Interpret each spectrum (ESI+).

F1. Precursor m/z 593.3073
81.0705 (31, C6H9+), 85.0655 (21, C5H9O+), 93.0552 (7, C3H9O3+), 99.0810 (100, C6H11O+), 106.0656 (18, C7H8N+), 117.0913 (14, C6H13O2+), 132.0446 (39, C8H6NO+), 143.1067 (10, C8H15O2+), 157.1226 (25, C9H17O2+), 175.1331 (15, C9H19O3+), 225.1029 (10, C14H13N2O+), 233.1749 (9, C12H25O4+), 251.1854 (63, C12H27O5+), 269.0926 (7, C15H13N2O3+), 325.1187 (7, C18H17N2O4+), 343.1294 (6, C18H19N2O5+), 401.1696 (11, C18H27NO9+•), 517.2548 (11, C27H37N2O8+ (C3H8O2 lost))
ID: Ion C30H45N2O10+, likely [M+H]+ of C30H44N2O10; structure open. Estimated probability 0.89. It comes off at 462 s.

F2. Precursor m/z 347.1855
107.0860 (18, C8H11+), 119.0859 (20, C9H11+), 133.1016 (16), 135.0807 (22, C9H11O+), 149.0962 (16, C10H13O+), 157.1011 (17, C12H13+), 171.1171 (19, C13H15+), 173.0963 (17, C12H13O+), 213.1278 (18, C15H17O+), 227.1430 (18, C16H19O+), 241.1584 (22), 269.1541 (23, C18H21O2+ (C2H6O3 lost)), 283.1697 (38, C19H23O2+ (CH2O2 + H2O lost)), 287.1651 (17, C18H23O3+ (C2H4O2 lost)), 301.1808 (36, C19H25O3+ (CH2O2 lost)), 311.1652 (25, C20H23O3+ (2 H2O lost)), 329.1743 (70), 347.1855 (100, C20H27O5+ precursor)
ID: Ion formula C20H27O5+; adduct and structure open. Estimated probability 1.00. It comes off at 465 s.

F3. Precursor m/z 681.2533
95.0502 (1, C6H7O+), 95.0862 (1, C7H11+), 107.0859 (1, C8H11+), 109.0655 (1, C7H9O+), 119.0861 (1, C9H11+), 126.0269 (1), 137.0591 (1), 141.0549 (1, C7H9O3+), 149.0960 (1, C10H13O+), 151.0761 (1, C9H11O2+), 339.1313 (12, C14H19N4O6+), 365.1129 (5, C18H18N2NaO5+), 471.1775 (2, C24H27N2O8+), 563.2274 (3), 589.2061 (10, C32H30N4NaO6+ (C3H8O3 lost)), 657.9335 (1), 681.2531 (100, C35H38N4NaO9+ precursor)
ID: Ion formula probably C35H38N4NaO9+. Estimated probability 0.61. It comes off at 465 s.

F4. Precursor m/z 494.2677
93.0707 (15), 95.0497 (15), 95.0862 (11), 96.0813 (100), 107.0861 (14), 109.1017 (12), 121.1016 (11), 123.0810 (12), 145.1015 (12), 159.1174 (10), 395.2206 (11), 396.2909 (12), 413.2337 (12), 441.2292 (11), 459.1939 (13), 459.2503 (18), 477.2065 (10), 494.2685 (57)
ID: Precursor loses H3PO4 to 396.2909. By mass alone: 109.1017 C8H13+, 107.0861 C8H11+, 96.0813 C6H10N+, 95.0862 C7H11+, 95.0497 C6H7O+, 93.0707 C7H9+. It comes off at 467 s.

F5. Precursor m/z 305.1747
95.0863 (15, C7H11+), 107.0859 (15, C8H11+), 119.0860 (16, C9H11+), 145.1013 (17), 157.1011 (17, C12H13+), 159.1171 (19), 185.1325 (16, C14H17+), 187.1122 (16, C13H15O+), 199.1486 (18, C15H19+), 201.1274 (15, C14H17O+), 217.1589 (38, C15H21O+ (C3H4O3 lost)), 227.1427 (21), 241.1586 (20, C17H21O+ (CH2O2 + H2O lost)), 245.1536 (34, C16H21O2+ (C2H4O2 lost)), 259.1696 (48, C17H23O2+ (CH2O2 lost)), 269.1543 (20, C18H21O2+ (2 H2O lost)), 287.1639 (64), 305.1757 (100, C18H25O4+ precursor)
ID: Ion formula C18H25O4+; adduct and structure open. Estimated probability 1.00. It comes off at 469 s.

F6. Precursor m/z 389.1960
93.0706 (11, C7H9+), 95.0859 (14, C7H11+), 105.0704 (10, C8H9+), 109.0652 (13, C7H9O+), 119.0858 (12, C9H11+), 123.0809 (13), 157.1013 (13, C12H13+), 171.1171 (12, C13H15+), 187.1123 (11, C13H15O+), 227.1429 (11, C16H19O+), 283.1692 (11, C19H23O2+), 311.1647 (11, C20H23O3+ (C2H6O3 lost)), 325.1804 (14, C21H25O3+ (CH2O2 + H2O lost)), 329.1754 (11, C20H25O4+ (C2H4O2 lost)), 343.1899 (14), 353.1711 (13), 371.1802 (22), 389.1954 (100, C22H29O6+ precursor)
ID: Ion C22H29O6+, likely [M+H]+ of C22H28O6; structure open. Estimated probability 0.84. It comes off at 469 s.
Structure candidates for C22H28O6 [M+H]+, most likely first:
0.22 Quassin, COC1=CC(C)C2CC3OC(=O)CC4C(C)=C(OC)C(=O)C(C2(C)C1=O)C34C
0.07 COC1=CC(C)C2CC3OC(=O)C=C4C(C)C5OCOC5C(C43C)C2(C)C1=O
0.05 CC12CCC(=O)C=C1CCC1C2=CCC2(C)C1CC(O)C2(O)C(=O)COC=O
0.03 COC(=O)C1CC(C)C(=O)C2C1(C)CCC1C(=O)OC(c3ccoc3)CC12C
0.63 not listed

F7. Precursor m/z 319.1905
107.0859 (39, C8H11+), 109.1016 (38, C8H13+), 133.1014 (35), 157.1015 (39, C12H13+), 159.1171 (35), 171.1168 (56, C13H15+), 185.1325 (39, C14H17+), 189.1275 (34, C13H17O+), 213.1274 (35, C15H17O+), 217.1591 (36, C15H21O+), 255.1382 (39, C17H19O2+ (C2H8O2 lost)), 255.1746 (35, C18H23O+ (CH2O2 + H2O lost)), 273.1491 (85, C17H21O3+ (C2H6O lost)), 273.1851 (35, C18H25O2+ (CH2O2 lost)), 283.1698 (43, C19H23O2+ (2 H2O lost)), 301.1438 (85), 301.1802 (70, C19H25O3+ (H2O lost)), 319.1908 (100, C19H27O4+ precursor)
ID: Ion formula C19H27O4+; adduct and structure open. Estimated probability 1.00. It comes off at 470 s.

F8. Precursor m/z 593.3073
75.0449 (6, C3H7O2+), 81.0705 (18, C6H9+), 85.0657 (13, C5H9O+), 99.0811 (49, C6H11O+), 106.0658 (12, C7H8N+), 117.0914 (13, C6H13O2+), 132.0446 (85, C8H6NO+), 143.1072 (13, C8H15O2+), 150.0554 (20, C8H8NO2+), 157.1222 (13, C9H17O2+), 175.1335 (11, C9H19O3+), 178.0868 (9, C10H12NO2+), 225.1023 (17, C14H13N2O+), 251.1855 (32, C12H27O5+), 269.0915 (16), 283.1442 (6, C17H19N2O2+), 309.1234 (72, C18H17N2O3+), 401.1711 (100, C21H25N2O6+)
ID: Ion C30H45N2O10+, likely [M+H]+ of C30H44N2O10; structure open. Estimated probability 0.78. It comes off at 473 s.

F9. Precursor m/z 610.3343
81.0706 (35, C6H9+), 85.0655 (23, C5H9O+), 99.0810 (96, C6H11O+), 117.0913 (41, C6H13O2+), 132.0448 (45, C8H6NO+), 135.1020 (20, C6H15O3+), 150.0553 (19, C8H8NO2+), 157.1229 (19, C9H17O2+), 175.1329 (15, C9H19O3+), 225.1041 (11), 233.1756 (17, C12H25O4+), 251.1853 (100, C12H27O5+), 269.0923 (14, C15H13N2O3+), 309.1230 (31), 343.1297 (11), 401.1711 (53), 459.2133 (16), 575.2979 (18, C30H43N2O9+ (H2O + NH3 lost))
ID: Ion C30H48N3O10+, likely [M+NH4]+ of C30H44N2O10; structure open. This scan alone may not settle the call. Estimated probability 0.75. It comes off at 474 s.

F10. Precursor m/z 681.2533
339.1319 (24), 365.1108 (13), 471.1798 (1), 497.1570 (1), 563.2236 (1), 589.2052 (13, C29H32N3NaO9+•), 681.2532 (100, C35H38N4NaO9+ precursor)
ID: Ion formula probably C35H38N4NaO9+. Estimated probability 0.61. It comes off at 474 s.

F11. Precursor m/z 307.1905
95.0861 (25, C7H11+), 105.0703 (13, C8H9+), 109.0653 (14, C7H9O+), 119.0862 (14, C9H11+), 159.1170 (16), 173.0964 (14, C12H13O+), 173.1327 (13, C13H17+), 189.1281 (15, C13H17O+), 201.1275 (14, C14H17O+), 201.1639 (14, C15H21+), 231.1389 (16, C15H19O2+ (C3H8O2 lost)), 243.1744 (16, C17H23O+ (CH2O2 + H2O lost)), 247.1701 (20, C16H23O2+ (C2H4O2 lost)), 249.1491 (14, C15H21O3+ (C3H6O lost)), 271.1691 (24), 289.1444 (13), 289.1794 (69), 307.1909 (100, C18H27O4+ precursor)
ID: Ion formula C18H27O4+; adduct and structure open. Estimated probability 1.00. It comes off at 475 s.

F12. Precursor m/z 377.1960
93.0706 (18, C7H9+), 95.0497 (18, C6H7O+), 95.0861 (22, C7H11+), 107.0860 (25, C8H11+), 109.0652 (18, C7H9O+), 119.0856 (22, C9H11+), 133.1010 (21), 145.1015 (25), 157.1013 (22, C12H13+), 173.0967 (19, C12H13O+), 271.1691 (20), 299.1645 (27, C19H23O3+ (C2H6O3 lost)), 313.1808 (29, C20H25O3+ (CH2O2 + H2O lost)), 331.1902 (25), 341.1750 (29, C21H25O4+ (2 H2O lost)), 359.1851 (59), 360.1871 (29), 377.1954 (100, C21H29O6+ precursor)
ID: Ion C21H29O6+, likely [M+H]+ of C21H28O6; structure open. Class: Prenol lipids. Estimated probability 0.89. It comes off at 477 s.

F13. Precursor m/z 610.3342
75.0447 (4, C3H7O2+), 81.0705 (28, C6H9+), 83.0862 (10, C6H11+), 85.0654 (11, C5H9O+), 87.0446 (5, C4H7O2+), 99.0810 (100, C6H11O+), 117.0911 (7, C6H13O2+), 132.0447 (13, C8H6NO+), 143.1070 (6, C8H15O2+), 150.0553 (5, C8H8NO2+), 157.1225 (35, C9H17O2+), 175.1331 (16, C9H19O3+), 193.1435 (9, C9H21O4+), 233.1749 (15, C12H25O4+), 251.1854 (67, C12H27O5+), 269.0920 (4, C15H13N2O3+), 401.1710 (19), 517.2543 (26, C27H37N2O8+ (C3H11NO2 lost))
ID: Ion C30H48N3O10+, likely [M+NH4]+ of C30H44N2O10; structure open. Estimated probability 0.81. It comes off at 479 s.

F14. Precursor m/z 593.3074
75.0448 (6, C3H7O2+), 79.0548 (7, C6H7+), 81.0706 (35, C6H9+), 83.0861 (10, C6H11+), 85.0653 (14, C5H9O+), 99.0810 (100, C6H11O+), 117.0912 (11, C6H13O2+), 132.0447 (24, C8H6NO+), 143.1068 (8, C8H15O2+), 150.0553 (10, C8H8NO2+), 157.1224 (32, C9H17O2+), 175.1334 (10, C9H19O3+), 193.1441 (9, C9H21O4+), 233.1759 (9, C12H25O4+), 251.1857 (38, C12H27O5+), 269.0943 (6), 401.1709 (35, C21H25N2O6+), 517.2546 (17, C27H37N2O8+ (C3H8O2 lost))
ID: Ion C30H45N2O10+, likely [M+H]+ of C30H44N2O10; structure open. Estimated probability 0.88. It comes off at 480 s.

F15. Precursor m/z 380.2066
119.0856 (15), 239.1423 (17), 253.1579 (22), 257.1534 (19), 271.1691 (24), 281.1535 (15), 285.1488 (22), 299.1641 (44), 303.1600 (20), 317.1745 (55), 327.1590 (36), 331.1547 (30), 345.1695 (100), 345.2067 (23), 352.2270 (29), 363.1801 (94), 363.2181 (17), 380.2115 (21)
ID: Ion C20H30NO6+, likely [M+NH4]+ of C20H26O6; structure open. It comes off at 486 s.

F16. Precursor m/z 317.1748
107.0864 (17, C8H11+), 145.1012 (21), 157.1016 (20, C12H13+), 159.1167 (19), 161.0961 (19, C11H13O+), 171.1169 (18, C13H15+), 173.0961 (19, C12H13O+), 187.1119 (20, C13H15O+), 197.1329 (22, C15H17+), 211.1488 (18, C16H19+), 215.1427 (17), 239.1431 (18, C17H19O+ (C2H6O3 lost)), 257.1275 (26), 257.1550 (25, C17H21O2+ (C2H4O2 lost)), 271.1700 (41, C18H23O2+ (CH2O2 lost)), 299.1653 (50, C19H23O3+ (H2O lost)), 299.2012 (22), 317.1752 (100, C19H25O4+ precursor)
ID: Ion C19H25O4+, likely [M+H]+ of C19H24O4; structure open. Estimated probability 0.74. It comes off at 487 s.

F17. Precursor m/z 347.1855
93.0704 (17, C7H9+), 95.0861 (18, C7H11+), 119.0859 (23, C9H11+), 133.1013 (18), 135.0809 (17, C9H11O+), 145.1013 (17), 157.1010 (20, C12H13+), 159.1169 (17), 171.1163 (16), 173.0965 (17, C12H13O+), 227.1428 (17, C16H19O+), 269.1541 (19, C18H21O2+ (C2H6O3 lost)), 283.1698 (32, C19H23O2+ (CH2O2 + H2O lost)), 287.1646 (24, C18H23O3+ (C2H4O2 lost)), 301.1801 (30, C19H25O3+ (CH2O2 lost)), 311.1646 (34, C20H23O3+ (2 H2O lost)), 329.1741 (72), 347.1856 (100, C20H27O5+ precursor)
ID: Ion formula C20H27O5+; adduct and structure open. Estimated probability 1.00. It comes off at 489 s.

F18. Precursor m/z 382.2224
107.0861 (17, C8H11+), 119.0860 (17, C9H11+), 145.1017 (17), 159.1165 (19), 171.1171 (18, C13H15+), 259.1696 (22, C17H23O2+), 273.1848 (20, C18H25O2+), 283.1691 (22), 287.1642 (30, C18H23O3+ (C2H9NO3 lost)), 301.1801 (45, C19H25O3+ (CH7NO3 lost)), 305.1752 (23, C18H25O4+ (C2H7NO2 lost)), 319.1902 (42), 329.1751 (46, C20H25O4+ (2 H2O + NH3 lost)), 333.1701 (46, C19H25O5+ (CH7NO lost)), 347.1484 (17), 347.1852 (100), 365.1576 (20), 365.1960 (71, C20H29O6+ (NH3 lost))
ID: Ion C20H32NO6+, likely [M+NH4]+ of C20H28O6; structure open. Estimated probability 0.98. It comes off at 493 s.

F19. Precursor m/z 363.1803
95.0861 (23, C7H11+), 107.0859 (29, C8H11+), 145.1014 (28), 157.1013 (24, C12H13+), 159.1171 (25), 229.1230 (24, C15H17O2+), 253.1584 (26), 257.1539 (29, C17H21O2+), 271.1689 (26), 285.1483 (23), 299.1642 (63, C19H23O3+ (CH2O2 + H2O lost)), 303.1590 (26, C18H23O4+ (C2H4O2 lost)), 317.1746 (82), 327.1590 (28, C20H23O4+ (2 H2O lost)), 327.1963 (24), 345.1696 (67, C20H25O5+ (H2O lost)), 345.2069 (42), 363.1794 (100, C20H27O6+ precursor)
ID: Ion C20H27O6+, likely [M+H]+ of C20H26O6; structure open. Estimated probability 0.92. It comes off at 493 s.

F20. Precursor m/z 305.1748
95.0859 (14, C7H11+), 107.0860 (15, C8H11+), 109.0652 (17, C7H9O+), 119.0860 (14, C9H11+), 133.1014 (15), 145.1012 (14), 159.1171 (19), 171.1167 (15, C13H15+), 173.1327 (13, C13H17+), 185.1326 (14, C14H17+), 187.1119 (14, C13H15O+), 203.1070 (15, C13H15O2+), 245.1536 (25, C16H21O2+ (C2H4O2 lost)), 247.1331 (40, C15H19O3+ (C3H6O lost)), 259.1694 (26, C17H23O2+ (CH2O2 lost)), 269.1529 (13), 287.1638 (47), 305.1741 (100, C18H25O4+ precursor)
ID: Ion formula C18H25O4+; adduct and structure open. Estimated probability 1.00. It comes off at 495 s.

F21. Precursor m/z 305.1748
107.0859 (25, C8H11+), 109.0654 (25, C7H9O+), 119.0857 (37, C9H11+), 145.1015 (25), 151.0753 (26, C9H11O2+), 157.1012 (33, C12H13+), 159.1171 (31), 161.0963 (28, C11H13O+), 171.1169 (33, C13H15+), 185.1325 (29, C14H17+), 241.1586 (25, C17H21O+ (CH2O2 + H2O lost)), 245.1539 (33, C16H21O2+ (C2H4O2 lost)), 245.1900 (30), 259.1696 (41, C17H23O2+ (CH2O2 lost)), 269.1896 (33), 287.1646 (82, C18H23O3+ (H2O lost)), 287.2009 (82), 305.1750 (100, C18H25O4+ precursor)
ID: Ion formula C18H25O4+; adduct and structure open. Estimated probability 1.00. It comes off at 501 s.

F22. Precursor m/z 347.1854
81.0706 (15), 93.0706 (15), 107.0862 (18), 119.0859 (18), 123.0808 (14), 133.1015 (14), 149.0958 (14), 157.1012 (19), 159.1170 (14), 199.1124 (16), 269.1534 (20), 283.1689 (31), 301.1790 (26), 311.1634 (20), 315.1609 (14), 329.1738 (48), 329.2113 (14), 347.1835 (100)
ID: Precursor loses CH4O to 315.1609. By mass alone: 157.1012 C12H13+, 119.0859 C9H11+, 107.0862 C8H11+, 93.0706 C7H9+, 81.0706 C6H9+. It comes off at 502 s.

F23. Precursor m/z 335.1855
95.0862 (23, C7H11+), 121.1017 (22), 123.0809 (21), 133.1015 (21), 135.0804 (20, C9H11O+), 145.1017 (23), 149.0965 (23, C10H13O+), 157.1011 (21, C12H13+), 159.1171 (22), 257.1543 (25, C17H21O2+ (C2H6O3 lost)), 271.1691 (35), 275.1641 (22, C17H23O3+ (C2H4O2 lost)), 289.1800 (31, C18H25O3+ (CH2O2 lost)), 299.1649 (23, C19H23O3+ (2 H2O lost)), 303.1599 (31, C18H23O4+ (CH4O lost)), 317.1745 (55), 317.2111 (22), 335.1850 (100, C19H27O5+ precursor)
ID: Ion formula C19H27O5+; adduct and structure open. Estimated probability 1.00. It comes off at 507 s.

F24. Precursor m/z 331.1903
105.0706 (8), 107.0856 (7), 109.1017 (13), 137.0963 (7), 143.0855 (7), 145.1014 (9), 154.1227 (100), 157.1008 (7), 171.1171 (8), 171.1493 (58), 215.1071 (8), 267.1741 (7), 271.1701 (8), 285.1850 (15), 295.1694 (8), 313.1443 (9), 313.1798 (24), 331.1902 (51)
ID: Ion formula C20H27O4+; adduct and structure open. Some main peaks are unassigned, so the spectrum may be mixed. It comes off at 508 s.

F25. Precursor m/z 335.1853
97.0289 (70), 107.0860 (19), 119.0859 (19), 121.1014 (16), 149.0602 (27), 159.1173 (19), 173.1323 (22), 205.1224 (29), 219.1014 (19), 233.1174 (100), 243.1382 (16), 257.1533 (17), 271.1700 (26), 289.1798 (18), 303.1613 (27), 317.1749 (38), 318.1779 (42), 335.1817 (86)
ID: Precursor loses H2O to 317.1749, CH2O2 to 289.1798, CH2O2 + H2O to 271.1700, C6H10O5 to 173.1323. By mass alone: 119.0859 C9H11+, 107.0860 C8H11+, 97.0289 C5H5O2+. It comes off at 519 s.

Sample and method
Source given for the study: environmental samples
Acquired on: Q Exactive
This injection: material: seawater dissolved organic matter; setting: California Current Ecosystem, open ocean; extract: solid-phase extraction, PPL cartridge
Dataset: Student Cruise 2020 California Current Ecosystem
Keywords: DOM, Ocean, CCE
